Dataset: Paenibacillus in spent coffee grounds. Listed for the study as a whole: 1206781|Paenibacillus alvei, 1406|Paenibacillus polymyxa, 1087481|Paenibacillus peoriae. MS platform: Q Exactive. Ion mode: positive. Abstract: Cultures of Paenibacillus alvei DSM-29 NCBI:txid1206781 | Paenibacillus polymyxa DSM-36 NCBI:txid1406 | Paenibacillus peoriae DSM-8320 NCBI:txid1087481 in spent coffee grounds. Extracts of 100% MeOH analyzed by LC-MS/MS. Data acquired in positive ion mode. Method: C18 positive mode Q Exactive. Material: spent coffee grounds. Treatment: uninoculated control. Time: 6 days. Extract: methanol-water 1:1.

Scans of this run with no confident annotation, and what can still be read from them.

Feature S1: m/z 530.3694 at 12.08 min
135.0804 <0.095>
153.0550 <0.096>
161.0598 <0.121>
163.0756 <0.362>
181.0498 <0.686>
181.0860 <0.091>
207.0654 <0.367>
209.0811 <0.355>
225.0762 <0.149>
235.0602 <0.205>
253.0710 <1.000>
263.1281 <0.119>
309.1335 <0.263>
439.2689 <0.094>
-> C28H52NO8+; most likely C28H48O8 as [M+NH4]+. No structure assigned. Estimated probability 0.88.
Assigned peaks: 263.1281 C15H19O4+; 253.0710 C12H13O6+; 235.0602 C12H11O5+; 225.0762 C11H13O5+; 209.0811 C11H13O4+; 207.0654 C11H11O4+; 181.0860 C10H13O3+; 181.0498 C9H9O4+; 163.0756 C10H11O2+; 161.0598 C10H9O2+; 153.0550 C8H9O3+; 135.0804 C9H11O+

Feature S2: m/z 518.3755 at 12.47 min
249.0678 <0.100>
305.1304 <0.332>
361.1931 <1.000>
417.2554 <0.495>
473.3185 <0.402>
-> Precursor loses C2H7N to 473.3185. Candidate ion formulas, none certain: C31H53NO3P+, score 0.24.

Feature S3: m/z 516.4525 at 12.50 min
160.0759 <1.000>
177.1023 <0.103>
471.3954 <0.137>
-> [M+NH4]+ of C32H54N2O2; probably N-behenoyl-5-hydroxytryptamide, CCCCCCCCCCCCCCCCCCCCCC(=O)NCCc1c[nH]c2ccc(O)cc12 or a near isomer. Likely class: Indoles and derivatives. Estimated probability 0.84.
Assigned peaks: 471.3954 C30H51N2O2+; 177.1023 C10H13N2O+; 160.0759 C10H10NO+
Ranked candidates for C32H54N2O2 [M+NH4]+: N-behenoyl-5-hydroxytryptamide, CCCCCCCCCCCCCCCCCCCCCC(=O)NCCc1c[nH]c2ccc(O)cc12: 84%; something else: 16%
